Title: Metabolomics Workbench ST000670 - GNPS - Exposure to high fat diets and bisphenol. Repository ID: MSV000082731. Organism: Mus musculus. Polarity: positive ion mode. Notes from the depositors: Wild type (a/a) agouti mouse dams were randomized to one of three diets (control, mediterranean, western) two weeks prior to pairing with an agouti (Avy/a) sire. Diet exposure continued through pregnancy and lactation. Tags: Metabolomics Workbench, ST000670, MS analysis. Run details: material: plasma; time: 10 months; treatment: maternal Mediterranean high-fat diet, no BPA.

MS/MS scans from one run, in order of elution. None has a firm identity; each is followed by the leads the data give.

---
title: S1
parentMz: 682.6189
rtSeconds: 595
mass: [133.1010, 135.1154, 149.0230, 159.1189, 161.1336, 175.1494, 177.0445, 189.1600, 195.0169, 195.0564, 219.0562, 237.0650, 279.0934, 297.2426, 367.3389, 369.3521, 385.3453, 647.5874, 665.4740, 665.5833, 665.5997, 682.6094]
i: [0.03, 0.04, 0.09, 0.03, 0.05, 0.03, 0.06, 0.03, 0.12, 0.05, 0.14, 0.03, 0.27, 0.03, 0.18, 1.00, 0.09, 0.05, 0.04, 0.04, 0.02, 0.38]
label: [null, null, "C8H5O3+", null, "C12H17+", null, null, null, null, null, null, null, null, null, "C27H43+", "C27H45+", "C27H45O+", null, null, null, null, "C45H80NO3+ (precursor)"]
ID: Probably CE 18:2;O, C45H76O3, as [M+NH4]+. This scan alone may not settle the call. Estimated probability 0.86.

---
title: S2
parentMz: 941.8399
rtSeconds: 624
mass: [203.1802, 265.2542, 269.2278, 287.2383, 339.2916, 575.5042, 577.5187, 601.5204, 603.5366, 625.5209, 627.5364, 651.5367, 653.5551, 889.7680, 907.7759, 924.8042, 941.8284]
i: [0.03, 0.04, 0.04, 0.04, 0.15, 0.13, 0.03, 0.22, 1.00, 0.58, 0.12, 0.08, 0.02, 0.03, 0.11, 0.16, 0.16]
label: [null, null, "C20H29+", null, "C21H39O3+", null, null, null, null, null, null, "C38H71N2O6+", null, null, null, "C59H106NO6+ (NH3 lost)", "C59H109N2O6+ (precursor)"]
ID: Tentative composition C59H109N2O6+. Another ion of the same compound would help confirm this. Estimated probability 0.56.

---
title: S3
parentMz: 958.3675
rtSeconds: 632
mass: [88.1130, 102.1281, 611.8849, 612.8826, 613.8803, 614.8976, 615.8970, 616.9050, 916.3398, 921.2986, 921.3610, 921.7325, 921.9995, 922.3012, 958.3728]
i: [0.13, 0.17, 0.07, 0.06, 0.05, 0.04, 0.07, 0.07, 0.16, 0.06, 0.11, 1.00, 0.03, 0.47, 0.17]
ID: Low-mass fragments fit 102.1281 C6H16N+, 88.1130 C5H14N+.

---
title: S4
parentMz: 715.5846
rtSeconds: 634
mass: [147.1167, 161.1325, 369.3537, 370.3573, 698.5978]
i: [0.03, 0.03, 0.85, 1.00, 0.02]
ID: Ranked ion formulas (unconfirmed): C45H79O6+ (score 0.11, explains 89%); C40H79N2O8+ (score 0.09, explains 92%).

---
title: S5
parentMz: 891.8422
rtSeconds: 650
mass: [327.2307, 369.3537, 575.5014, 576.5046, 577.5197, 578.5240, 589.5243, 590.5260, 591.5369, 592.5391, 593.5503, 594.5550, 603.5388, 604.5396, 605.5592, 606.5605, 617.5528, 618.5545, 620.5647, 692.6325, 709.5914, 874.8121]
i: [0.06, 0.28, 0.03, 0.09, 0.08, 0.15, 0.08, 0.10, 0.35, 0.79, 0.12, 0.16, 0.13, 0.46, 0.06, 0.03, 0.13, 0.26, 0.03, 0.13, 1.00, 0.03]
label: ["C22H31O2+", "C27H45+", null, null, "C37H69O4+", null, null, null, "C38H71O4+", null, "C38H73O4+", null, null, null, null, null, null, null, null, null, null, null]
ID: Tentative composition C57H111O6+. Another ion of the same compound would help confirm this. Estimated probability 0.52.

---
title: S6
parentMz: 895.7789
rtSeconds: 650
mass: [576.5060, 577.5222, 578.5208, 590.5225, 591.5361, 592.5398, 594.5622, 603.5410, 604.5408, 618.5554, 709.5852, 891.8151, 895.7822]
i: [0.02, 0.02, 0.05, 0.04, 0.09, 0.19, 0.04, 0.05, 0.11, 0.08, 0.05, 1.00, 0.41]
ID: Tentative composition C56H104NaO6+. Another ion of the same compound would help confirm this. Some main peaks are unassigned, so the spectrum may be mixed.

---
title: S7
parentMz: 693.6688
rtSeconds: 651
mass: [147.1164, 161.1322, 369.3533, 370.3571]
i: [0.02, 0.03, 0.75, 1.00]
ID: Ranked ion formulas (unconfirmed): C47H85N2O+ (score 0.32, explains 93%); C45H90O2P+ (score 0.11, explains 93%).

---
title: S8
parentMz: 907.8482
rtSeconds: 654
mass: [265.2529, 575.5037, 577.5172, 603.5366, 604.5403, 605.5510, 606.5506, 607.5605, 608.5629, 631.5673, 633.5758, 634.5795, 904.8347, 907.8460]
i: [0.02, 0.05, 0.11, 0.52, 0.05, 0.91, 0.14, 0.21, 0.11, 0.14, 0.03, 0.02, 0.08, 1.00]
label: [null, "C32H67N2O6+", null, "C34H71N2O6+", null, null, "C38H72NO4+", null, "C38H74NO4+", "C36H75N2O6+", null, null, null, "C56H111N2O6+ (precursor)"]
ID: Tentative composition C56H111N2O6+. Another ion of the same compound would help confirm this. Estimated probability 0.66.

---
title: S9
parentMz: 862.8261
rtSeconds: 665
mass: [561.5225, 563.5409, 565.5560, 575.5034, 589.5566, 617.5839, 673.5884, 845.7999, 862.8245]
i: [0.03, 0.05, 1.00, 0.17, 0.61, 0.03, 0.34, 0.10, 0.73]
label: [null, "C37H71O3+", "C37H73O3+", null, "C39H73O3+", null, null, "C55H105O5+ (NH3 lost)", "C55H108NO5+ (precursor)"]
ID: Tentative composition C55H108NO5+. Estimated probability 0.69.

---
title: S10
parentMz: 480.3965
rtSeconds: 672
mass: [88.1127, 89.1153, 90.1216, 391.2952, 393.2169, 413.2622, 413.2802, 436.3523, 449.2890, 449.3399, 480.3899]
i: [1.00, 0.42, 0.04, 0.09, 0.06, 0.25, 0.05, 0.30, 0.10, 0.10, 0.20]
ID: Tentative composition C29H52NO4+. The selected precursor is its M+2 isotope peak. Estimated probability 0.54.

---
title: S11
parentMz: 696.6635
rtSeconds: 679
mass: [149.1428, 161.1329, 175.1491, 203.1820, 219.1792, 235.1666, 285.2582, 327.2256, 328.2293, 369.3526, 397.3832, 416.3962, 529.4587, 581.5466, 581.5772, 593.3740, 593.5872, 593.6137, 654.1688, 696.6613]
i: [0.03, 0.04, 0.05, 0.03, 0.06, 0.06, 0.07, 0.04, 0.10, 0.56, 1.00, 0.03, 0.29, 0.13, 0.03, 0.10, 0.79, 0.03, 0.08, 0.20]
label: [null, "C12H17+", "C13H19+", null, null, null, "C21H33+", null, null, "C27H45+", "C29H49+", null, null, null, null, null, null, null, null, "C47H86NO2+ (precursor)"]
ID: The ion is C47H86NO2+. Class: Steroids and steroid derivatives. This scan alone may not settle the call. Estimated probability 0.92.

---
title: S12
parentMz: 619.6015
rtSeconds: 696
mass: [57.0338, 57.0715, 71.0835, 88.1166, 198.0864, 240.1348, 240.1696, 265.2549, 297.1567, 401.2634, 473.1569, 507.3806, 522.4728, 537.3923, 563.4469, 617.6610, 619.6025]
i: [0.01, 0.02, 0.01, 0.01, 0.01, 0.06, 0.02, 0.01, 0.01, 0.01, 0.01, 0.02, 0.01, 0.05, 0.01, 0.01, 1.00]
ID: Low-mass fragments fit 57.0715 C4H9+, 57.0338 C3H5O+.

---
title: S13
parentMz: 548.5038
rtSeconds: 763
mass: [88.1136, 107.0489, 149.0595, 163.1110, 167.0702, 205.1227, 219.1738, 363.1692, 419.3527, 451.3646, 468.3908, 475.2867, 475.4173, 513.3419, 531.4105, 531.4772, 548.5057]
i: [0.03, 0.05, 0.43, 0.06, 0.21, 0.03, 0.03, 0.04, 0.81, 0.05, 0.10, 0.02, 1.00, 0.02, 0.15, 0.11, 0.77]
label: [null, "C7H7O+", "C9H9O2+", "C11H15O+", "C9H11O3+", null, null, null, "C27H47O3+", null, null, null, "C31H55O3+ (C4H11N lost)", null, null, "C35H63O3+ (NH3 lost)", "C35H66NO3+ (precursor)"]
ID: Likely Irganox 1076, CCCCCCCCCCCCCCCCCCOC(=O)CCc1cc(C(C)(C)C)c(O)c(C(C)(C)C)c1 or a close isomer (C35H62O3, [M+NH4]+). Estimated probability 0.86.
Possible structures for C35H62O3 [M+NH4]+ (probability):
38% Irganox 1076, CCCCCCCCCCCCCCCCCCOC(=O)CCc1cc(C(C)(C)C)c(O)c(C(C)(C)C)c1
3% octadecyl 3-(2,3-ditert-butyl-4-hydroxyphenyl)propanoate, CCCCCCCCCCCCCCCCCCOC(=O)CCc1ccc(O)c(C(C)(C)C)c1C(C)(C)C
59% none of these

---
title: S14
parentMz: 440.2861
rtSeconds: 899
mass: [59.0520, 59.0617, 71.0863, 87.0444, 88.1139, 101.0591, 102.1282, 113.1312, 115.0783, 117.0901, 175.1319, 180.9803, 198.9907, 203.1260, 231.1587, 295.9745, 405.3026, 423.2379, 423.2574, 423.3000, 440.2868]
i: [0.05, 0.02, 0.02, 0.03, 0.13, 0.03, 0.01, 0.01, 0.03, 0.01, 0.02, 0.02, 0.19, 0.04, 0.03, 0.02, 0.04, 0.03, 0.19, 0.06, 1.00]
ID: Neutral losses: NH3 to 423.2574. Low-mass fragments fit 88.1139 C5H14N+, 87.0444 C4H7O2+, 71.0863 C5H11+, 59.0617 C2H7N2+.
